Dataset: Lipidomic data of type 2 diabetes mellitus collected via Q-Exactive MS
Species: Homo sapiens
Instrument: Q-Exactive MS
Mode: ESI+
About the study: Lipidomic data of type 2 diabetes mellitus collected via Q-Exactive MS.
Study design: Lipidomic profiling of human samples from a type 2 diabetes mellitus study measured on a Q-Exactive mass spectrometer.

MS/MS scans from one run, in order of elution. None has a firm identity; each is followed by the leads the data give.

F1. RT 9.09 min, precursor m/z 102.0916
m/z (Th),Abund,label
53.0030,1733,
58.0658,1973,C3H8N+ loss of C2H4O
59.0499,10000,C3H7O+ loss of C2H5N
60.0451,1433,C2H6NO+ loss of C3H6
60.0533,711,
60.0814,467,C3H10N+ loss of C2H2O
61.0291,3539,
67.9899,208,
72.0815,815,C4H10N+ loss of CH2O
74.0970,4966,C4H12N+ loss of CO
84.0891,648,
102.0918,1219,precursor
Which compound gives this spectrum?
Best ion formula, uncertain: C5H12NO+.

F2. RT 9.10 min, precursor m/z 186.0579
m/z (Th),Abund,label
84.9601,471,
88.0219,184,C3H6NS+ loss of C5H6O2
93.0575,411,C6H7N+•
106.0653,1578,C7H8N+ loss of CH4O2S
107.0682,52,
126.0912,61,
130.1592,168,
168.0471,435,C8H10NOS+ loss of H2O
186.0577,10000,precursor
What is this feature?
Best ion formula, uncertain: C8H12NO2S+.

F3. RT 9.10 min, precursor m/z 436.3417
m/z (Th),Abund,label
57.0706,930,C4H9+
71.0861,1674,C5H11+
83.0860,201,
92.0203,317,
113.1326,207,
149.0231,10000,C8H5O3+
150.0267,218,
167.0332,1376,C8H7O4+
279.1594,581,C16H23O4+ loss of C10H23N
391.2847,478,C24H39O4+ loss of C2H7N
Best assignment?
Ion C26H46NO4+, likely [M+NH4]+ of C26H42O4; structure open. Class: Benzene and substituted derivatives.
Chance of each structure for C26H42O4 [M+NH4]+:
  Dinonyl phthalate, CCCCCCCCCOC(=O)c1ccccc1C(=O)OCCCCCCCCC (0.11)
  Octyl decyl phthalate, CCCCCCCCCCOC(=O)c1ccccc1C(=O)OCCCCCCCC (0.05)
  1-O-heptyl 2-O-undecyl benzene-1,2-dicarboxylate, CCCCCCCCCCCOC(=O)c1ccccc1C(=O)OCCCCCCC (0.04)
  bis(2-ethylheptyl) benzene-1,2-dicarboxylate, CCCCCC(CC)COC(=O)c1ccccc1C(=O)OCC(CC)CCCCC (0.03)
  other (0.77)

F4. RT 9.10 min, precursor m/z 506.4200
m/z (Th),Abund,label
55.9959,208,
57.0706,1201,C4H9+
59.0611,8018,
60.0815,10000,
67.0548,1086,C5H7+
69.0703,320,
71.0861,1609,C5H11+
79.0545,493,C6H7+
81.0703,1324,C6H9+
83.0860,391,
85.1017,1904,C6H13+
86.9941,219,
93.0698,252,
95.0858,1025,C7H11+
97.0650,270,
109.1012,400,
116.1058,252,
116.9681,3848,
121.1009,495,C9H13+
135.1171,481,C10H15+
141.1634,234,
145.1006,392,
149.0233,1085,C8H5O3+
195.0360,4832,
251.1995,980,
265.2159,313,
315.8026,247,
353.0700,307,
399.9000,298,
489.3955,556,C31H53O4+ loss of NH3
What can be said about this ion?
Best ion formula, uncertain: C31H56NO4+. The call may need more than this one scan.

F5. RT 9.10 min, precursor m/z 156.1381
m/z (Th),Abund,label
58.0659,10000,C3H8N+ loss of C6H10O
64.8862,213,
70.0657,345,
73.0765,363,
74.0607,437,C3H8NO+ loss of C6H10
81.0704,437,C6H9+ loss of C3H9NO
83.0859,344,
92.0199,790,
96.0812,884,C6H10N+ loss of C3H8O
97.0762,846,
98.0968,7988,C6H12N+ loss of C3H6O
98.9844,212,
99.1003,216,
114.9524,1224,
137.1078,220,
156.1380,6758,precursor
Which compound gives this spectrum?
Tentatively Triacetonamine, CC1(C)CC(=O)CC(C)(C)N1 (C9H17NO, [M+H]+).
Chance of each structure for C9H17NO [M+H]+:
  Triacetonamine, CC1(C)CC(=O)CC(C)(C)N1 (0.66)
  other (0.34)

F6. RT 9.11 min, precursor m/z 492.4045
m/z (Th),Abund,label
57.0707,3921,C4H9+
59.0611,366,
60.0815,438,
67.0549,936,C5H7+
69.0704,813,C5H9+
71.0862,8228,C5H11+
79.0548,395,
81.0704,1371,C6H9+
83.0861,759,C6H11+
85.1016,10000,C6H13+
91.0544,351,
92.0205,701,
93.0704,1514,C7H9+
95.0857,746,C7H11+
99.1172,1349,C7H15+
100.1123,1255,
107.0856,1676,C8H11+
121.1012,1234,C9H13+
131.0854,482,C10H11+
133.1011,406,C10H13+
135.0807,953,C9H11O+
141.1635,2064,C10H21+
145.1013,712,C11H13+
149.0231,7852,C8H5O3+
149.0961,1221,C10H13O+
163.1480,2617,C12H19+
167.0335,726,C8H7O4+
177.1634,414,C13H21+
187.1481,1190,C14H19+
205.1584,3889,C14H21O+
237.1847,2637,C15H25O2+
289.1792,464,
307.1898,839,
443.3511,379,
447.3449,1309,
475.3768,2017,
What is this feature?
Ion C30H54NO4+, likely [M+NH4]+ of C30H50O4; structure open.
Chance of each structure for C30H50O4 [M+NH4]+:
  Diundecyl phthalate, CCCCCCCCCCCOC(=O)c1ccccc1C(=O)OCCCCCCCCCCC (0.10)
  other (0.90)

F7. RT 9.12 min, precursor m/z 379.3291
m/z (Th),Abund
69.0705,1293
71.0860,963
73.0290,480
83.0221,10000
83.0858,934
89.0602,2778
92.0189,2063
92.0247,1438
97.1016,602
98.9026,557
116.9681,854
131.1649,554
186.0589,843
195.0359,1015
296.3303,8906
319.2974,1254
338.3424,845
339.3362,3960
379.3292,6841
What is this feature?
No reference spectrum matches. No formula scored well. Fragments with one fitting formula: 97.1016 C7H13+, 92.0247 C4H2N3+, 89.0602 C4H9O2+, 83.0858 C6H11+, 71.0860 C5H11+, 69.0705 C5H9+. Commonly read as 89.0602 (polyethylene glycol unit), though other structures fit.

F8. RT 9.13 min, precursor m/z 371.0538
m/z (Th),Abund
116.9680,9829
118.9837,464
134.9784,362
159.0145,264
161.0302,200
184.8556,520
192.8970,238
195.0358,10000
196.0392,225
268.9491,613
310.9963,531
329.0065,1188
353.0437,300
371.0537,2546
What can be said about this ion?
Reads as metal adduct ion.

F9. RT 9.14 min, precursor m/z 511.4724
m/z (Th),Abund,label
57.0707,4277,C4H9+
59.0610,354,
60.9580,229,
71.0861,5942,C5H11+
73.0290,464,C3H5O2+
83.0495,311,
83.0864,224,
85.1017,3179,C6H13+
89.0600,1091,
92.0194,520,
92.0243,374,
99.1171,343,
101.0600,2388,C5H9O2+
103.0701,231,
111.0441,2036,C6H7O2+
129.0543,2473,C6H9O3+
143.8149,232,
147.0648,1060,C6H11O4+
187.2066,246,
204.2265,231,
238.9991,278,
311.2567,1628,
329.1722,265,
350.9688,270,
403.8694,239,
469.2660,400,
469.3282,10000,
469.3950,299,
470.3309,7041,
471.3343,518,
Best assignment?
Ion formula C32H63O4+; adduct and structure open.

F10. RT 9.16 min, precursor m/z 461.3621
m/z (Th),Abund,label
56.9775,244,
57.0706,6904,C4H9+
59.0611,513,
71.0861,8857,C5H11+
81.0095,303,
85.1017,9644,C6H13+
92.0217,2078,
99.1172,634,C7H15+
119.0858,475,C9H11+
120.0811,396,
149.0231,10000,C8H5O3+
167.0339,473,C8H7O4+
310.7087,386,
323.9875,378,
331.8221,322,
341.9172,324,
421.3736,701,
424.6886,446,
Annotation?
[M+H]+ of C29H48O4; a weak lead is CC(C)CCCCCCCCOC(=O)c1ccccc1C(=O)OCCCCCCCC(C)C or something close to it. Class: Benzene and substituted derivatives.
Chance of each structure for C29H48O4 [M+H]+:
  CC(C)CCCCCCCCOC(=O)c1ccccc1C(=O)OCCCCCCCC(C)C (0.16)
  1-O-decyl 2-O-undecyl benzene-1,2-dicarboxylate, CCCCCCCCCCCOC(=O)c1ccccc1C(=O)OCCCCCCCCCC (0.08)
  CC(C)CCCCCCCCCCOC(=O)c1ccccc1C(=O)OCCCCCC(C)C (0.05)
  1-O-decyl 2-O-(9-methyldecyl) benzene-1,2-dicarboxylate, CCCCCCCCCCOC(=O)c1ccccc1C(=O)OCCCCCCCCC(C)C (0.04)
  2-O-(8-methylnonyl) 1-O-undecyl benzene-1,2-dicarboxylate, CCCCCCCCCCCOC(=O)c1ccccc1C(=O)OCCCCCCCC(C)C (0.03)
  other (0.64)

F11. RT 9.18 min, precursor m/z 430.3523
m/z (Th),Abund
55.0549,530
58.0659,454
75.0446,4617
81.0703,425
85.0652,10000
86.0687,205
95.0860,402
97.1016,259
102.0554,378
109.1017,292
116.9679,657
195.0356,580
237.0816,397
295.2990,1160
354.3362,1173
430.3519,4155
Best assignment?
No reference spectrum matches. Candidate ion formulas, none certain: C24H48NO5+, score 0.87. Under C24H48NO5+: peaks explained: 354.3362 C22H44NO2+, 95.0860 C7H11+, 85.0652 C5H9O+, 81.0703 C6H9+, 75.0446 C3H7O2+, 55.0549 C4H7+.

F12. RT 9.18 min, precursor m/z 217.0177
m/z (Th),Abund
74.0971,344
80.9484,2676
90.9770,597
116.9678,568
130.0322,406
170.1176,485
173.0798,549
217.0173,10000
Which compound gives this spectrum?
Reads as inorganic or metal-containing ion. A better scan would help confirm this.

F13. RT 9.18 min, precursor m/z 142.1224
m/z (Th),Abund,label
58.0658,3682,C3H8N+ loss of C5H8O
60.0450,569,C2H6NO+ loss of C6H10
71.0610,577,
72.0449,685,C3H6NO+ loss of C5H10
83.0494,207,
83.0859,764,C6H11+ loss of C2H5NO
84.0812,10000,C5H10N+ loss of C3H6O
92.0230,441,
100.1123,513,C6H14N+ loss of C2H2O
142.1224,5620,precursor
Annotation?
Ion C8H16NO+, likely [M+H]+ of C8H15NO; structure open.

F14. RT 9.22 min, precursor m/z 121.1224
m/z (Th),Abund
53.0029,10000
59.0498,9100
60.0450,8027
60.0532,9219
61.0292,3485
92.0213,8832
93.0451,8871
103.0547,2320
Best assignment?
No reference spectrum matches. No formula scored well.

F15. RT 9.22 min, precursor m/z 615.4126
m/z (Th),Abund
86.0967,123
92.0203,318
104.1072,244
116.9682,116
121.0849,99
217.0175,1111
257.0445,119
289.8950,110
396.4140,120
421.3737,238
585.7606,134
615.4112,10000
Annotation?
Ion formula C37H56N2NaO4+; adduct and structure open. Another ion of the same compound would help confirm this.

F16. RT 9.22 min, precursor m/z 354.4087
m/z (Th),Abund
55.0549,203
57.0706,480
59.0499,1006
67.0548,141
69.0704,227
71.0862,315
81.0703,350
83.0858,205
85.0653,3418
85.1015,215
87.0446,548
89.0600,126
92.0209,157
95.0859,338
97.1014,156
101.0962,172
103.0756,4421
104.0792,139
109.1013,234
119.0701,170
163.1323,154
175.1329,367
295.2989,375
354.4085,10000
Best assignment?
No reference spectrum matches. No formula scored well. Fragments with one fitting formula: 109.1013 C8H13+, 103.0756 C5H11O2+, 95.0859 C7H11+, 87.0446 C4H7O2+, 85.0653 C5H9O+, 81.0703 C6H9+, 71.0862 C5H11+, 69.0704 C5H9+.
